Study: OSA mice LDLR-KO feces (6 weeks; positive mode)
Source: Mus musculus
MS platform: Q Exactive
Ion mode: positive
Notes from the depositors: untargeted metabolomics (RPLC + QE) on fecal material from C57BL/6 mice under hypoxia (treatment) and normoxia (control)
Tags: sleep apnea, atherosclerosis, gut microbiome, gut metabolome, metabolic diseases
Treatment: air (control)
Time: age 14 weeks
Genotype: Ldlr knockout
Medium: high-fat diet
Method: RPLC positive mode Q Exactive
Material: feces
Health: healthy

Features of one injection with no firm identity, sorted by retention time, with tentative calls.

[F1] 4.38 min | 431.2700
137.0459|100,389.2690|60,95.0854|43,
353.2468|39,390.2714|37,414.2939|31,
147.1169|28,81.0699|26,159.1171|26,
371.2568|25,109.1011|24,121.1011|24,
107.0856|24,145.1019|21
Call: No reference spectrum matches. Ranked ion formulas (unconfirmed): C28H35N2O2+ (score 0.53, explains 73%). The first would be C28H34N2O2 as [M+H]+. If C28H35N2O2+: assigned ions: 353.2468 C24H33O2+, 159.1171 C12H15+, 147.1169 C11H15+, 145.1019 C11H13+, 121.1011 C9H13+, 109.1011 C8H13+, 107.0856 C8H11+, 95.0854 C7H11+, 81.0699 C6H9+.

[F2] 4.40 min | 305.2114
223.1361|100,147.1169|77 C11H15+ loss of C8H14O3,235.1325|69 C14H19O3+ loss of C5H10,
125.0962|66 C8H13O+ loss of C11H16O2,159.1167|64 C12H15+ loss of C7H14O3,135.1169|61 C10H15+ loss of C9H14O3,
232.1218|54,149.1326|53 C11H17+ loss of C8H12O3,305.2098|48 C19H29O3+ (precursor),
223.1180|46,107.0855|37 C8H11+ loss of C11H18O3,95.0854|35 C7H11+,
241.1267|33,153.0910|33 C9H13O2+ loss of C10H16O
Call: Composition C19H29O3+; not identified further.

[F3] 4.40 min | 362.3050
362.3051|100 C23H40NO2+ (precursor),91.0541|52 C7H7+,270.2420|26 C16H32NO2+ loss of C7H8,
58.0655|21 C3H8N+,271.2454|5,92.0575|5
Call: [M]+ of C23H40NO2; probably C[N+](C)(CCCCCCCCCCCCCC(=O)O)Cc1ccccc1 or a near isomer. Likely class: Benzene and substituted derivatives.
Ranked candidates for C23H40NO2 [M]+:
C[N+](C)(CCCCCCCCCCCCCC(=O)O)Cc1ccccc1 (77%)
not listed (23%)

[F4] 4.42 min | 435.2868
139.0504|100 C6H7N2O2+,435.2854|78 C24H39N2O5+ (precursor),121.0397|23 C6H5N2O+,
417.2745|15 C24H37N2O4+ loss of H2O,121.1012|11 C9H13+,81.0699|11 C6H9+,
139.1118|8 C9H15O+,95.0855|8 C7H11+,140.0542|7,
159.1168|7 C12H15+,69.0702|6 C5H9+,93.0698|6 C7H9+,
418.2763|5,187.1482|4 C14H19+
Call: C24H39N2O5+; most likely C24H38N2O5 as [M+H]+. No structure assigned.

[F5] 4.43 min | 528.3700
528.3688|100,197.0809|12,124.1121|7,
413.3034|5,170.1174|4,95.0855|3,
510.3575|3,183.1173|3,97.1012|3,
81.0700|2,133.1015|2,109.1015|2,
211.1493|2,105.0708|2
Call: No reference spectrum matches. Ranked ion formulas (unconfirmed): C29H54NO5S+ (score 0.48, explains 96%). Precursor loses H2O to 510.3575. By mass alone: 133.1015 C10H13+, 124.1121 C8H14N+, 109.1015 C8H13+, 105.0708 C8H9+, 97.1012 C7H13+, 95.0855 C7H11+, 81.0700 C6H9+.

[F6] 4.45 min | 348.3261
348.3259|100 C23H42NO+ (precursor),91.0542|47 C7H7+,256.2631|24 C16H34NO+ loss of C7H8,
58.0656|16 C3H8N+,257.2664|5,92.0575|4
Call: C23H42NO+; most likely C23H42NO as [M]+. No structure assigned. Likely class: Benzene and substituted derivatives.
Ranked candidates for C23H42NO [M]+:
CCCCCCCCCCCCC(O)C[N+](C)(C)Cc1ccccc1 (in silico) (16%)
not listed (84%)

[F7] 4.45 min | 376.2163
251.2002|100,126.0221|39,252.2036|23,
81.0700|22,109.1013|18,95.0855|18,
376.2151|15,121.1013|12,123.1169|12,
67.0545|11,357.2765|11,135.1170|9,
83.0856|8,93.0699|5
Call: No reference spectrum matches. No formula scored well. By mass alone: 135.1170 C10H15+, 123.1169 C9H15+, 121.1013 C9H13+, 109.1013 C8H13+, 95.0855 C7H11+, 93.0699 C7H9+, 83.0856 C6H11+, 81.0700 C6H9+, 67.0545 C5H7+.

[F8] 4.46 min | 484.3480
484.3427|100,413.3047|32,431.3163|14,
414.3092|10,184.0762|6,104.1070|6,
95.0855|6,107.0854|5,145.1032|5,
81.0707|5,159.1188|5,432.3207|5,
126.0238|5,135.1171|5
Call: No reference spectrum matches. No formula scored well. By mass alone: 135.1171 C10H15+, 107.0854 C8H11+, 104.1070 C5H14NO+, 95.0855 C7H11+, 81.0707 C6H9+. Possible markers: 104.1070 (choline).

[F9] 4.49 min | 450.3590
415.3206|100 C27H43O3+ loss of H2O + NH3,416.3241|34,397.3102|24 C27H41O2+ loss of 2 H2O + NH3,
95.0855|21 C7H11+,161.1324|19 C12H17+,135.1169|19 C10H15+,
215.1793|19 C16H23+,81.0700|19 C6H9+,109.1011|16 C8H13+,
147.1168|15 C11H15+,201.1643|14 C15H21+,189.1641|14 C14H21+,
149.1326|13 C11H17+,175.1483|13 C13H19+
Call: C27H48NO4+; most likely C27H44O4 as [M+NH4]+. No structure assigned. Likely class: Steroids and steroid derivatives.

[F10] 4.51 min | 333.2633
279.2311|100 C18H31O2+ loss of 3 H2O,81.0700|94 C6H9+,95.0855|73 C7H11+,
109.1013|59 C8H13+,67.0545|49 C5H7+,57.0703|47 C4H9+,
315.1955|44,113.0961|42 C7H13O+,123.1168|38 C9H15+,
135.1170|37 C10H15+ loss of C8H22O5,127.1117|35 C8H15O+,121.1011|35 C9H13+,
93.0699|30 C7H9+,85.1012|30 C6H13+
Call: C18H37O5+; most likely C18H36O5 as [M+H]+. No structure assigned. Likely class: Fatty Acyls.
Ranked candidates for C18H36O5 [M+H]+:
9,11,12-trihydroxyoctadecanoic acid, CCCCCCC(O)C(O)CC(O)CCCCCCCC(=O)O (9%)
10,11,12-trihydroxyoctadecanoic acid, CCCCCCC(O)C(O)C(O)CCCCCCCCC(=O)O (6%)
9,10,12-trihydroxyoctadecanoic acid, CCCCCCC(O)CC(O)C(O)CCCCCCCC(=O)O (5%)
not listed (80%)

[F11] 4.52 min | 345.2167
285.1955|100 C18H25N2O+ loss of C2H4O2,345.2169|93 C20H29N2O3+ (precursor),284.2002|27 C19H26NO+ loss of CH3NO2,
147.0551|25 C8H7N2O+ loss of C12H22O2,286.1986|24,146.0601|23 C9H8NO+ loss of C11H21NO2,
219.0764|16 C11H11N2O3+ loss of C9H18,206.0686|15 C10H10N2O3+•,207.0761|8 C10H11N2O3+ loss of C10H18,
205.0609|8 C10H9N2O3+ loss of C10H20,161.0708|7 C9H9N2O+ loss of C11H20O2,172.0395|6 C10H6NO2+ loss of C10H23NO,
162.0551|5 C9H8NO2+ loss of C11H21NO,216.0658|4 C12H10NO3+ loss of C8H19N
Call: C20H29N2O3+; most likely C20H28N2O3 as [M+H]+. No structure assigned.

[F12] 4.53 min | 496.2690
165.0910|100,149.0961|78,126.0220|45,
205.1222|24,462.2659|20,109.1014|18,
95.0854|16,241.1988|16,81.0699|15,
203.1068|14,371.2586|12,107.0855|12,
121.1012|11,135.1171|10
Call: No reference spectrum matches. Ranked ion formulas (unconfirmed): C26H42NO6S+ (score 0.09, explains 97%). By mass alone: 135.1171 C10H15+, 121.1012 C9H13+, 109.1014 C8H13+, 107.0855 C8H11+, 95.0854 C7H11+, 81.0699 C6H9+.

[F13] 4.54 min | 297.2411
81.0699|100 C6H9+,95.0855|86 C7H11+,109.1013|62 C8H13+ loss of C10H20O3,
67.0545|61 C5H7+,145.1010|58 C11H13+ loss of C7H20O3,279.2312|56 C18H31O2+ loss of H2O,
253.1943|55,135.1171|48 C10H15+ loss of C8H18O3,121.1012|45 C9H13+ loss of C9H20O3,
123.1169|40 C9H15+ loss of C9H18O3,107.0854|39 C8H11+ loss of C10H22O3,57.0703|37 C4H9+,
93.0698|33 C7H9+,69.0707|30 C5H9+
Call: A weak lead: FA 18:1;O2, C18H34O4, [M+H-H2O]+.

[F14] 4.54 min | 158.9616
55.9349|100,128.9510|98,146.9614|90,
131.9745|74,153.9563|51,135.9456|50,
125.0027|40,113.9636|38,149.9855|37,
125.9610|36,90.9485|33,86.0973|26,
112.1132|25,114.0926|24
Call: Likely inorganic or metal-containing ion.

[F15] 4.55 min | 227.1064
227.1065|100 C15H15O2+ (precursor),117.0699|45 C9H9+ loss of C6H6O2,149.0597|33 C9H9O2+ loss of C6H6,
91.0542|28 C7H7+ loss of C8H8O2,121.0649|23 C8H9O+ loss of C7H6O,167.0854|12 C13H11+ loss of C2H4O2,
143.0855|11 C11H11+ loss of C4H4O2,129.0699|8 C10H9+ loss of C5H6O2,123.0455|8,
212.0830|7 C14H12O2+•,131.0857|7 C10H11+ loss of C5H4O2,135.0442|7 C8H7O2+ loss of C7H8,
195.0806|6 C14H11O+ loss of CH4O,105.0698|6 C8H9+ loss of C7H6O2
Call: Tentatively Pinosylvin methyl ether, COc1cc(O)cc(C=Cc2ccccc2)c1 (C15H14O2, [M+H]+). Likely class: Stilbenes.
Ranked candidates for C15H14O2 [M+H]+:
Pinosylvin methyl ether, COc1cc(O)cc(C=Cc2ccccc2)c1 (57%)
C=C1C(OC)=CC(=O)C1C=Cc1ccccc1 (4%)
5-methoxy-2-[(E)-2-phenylethenyl]phenol, COc1ccc(C=Cc2ccccc2)c(O)c1 (3%)
not listed (36%)
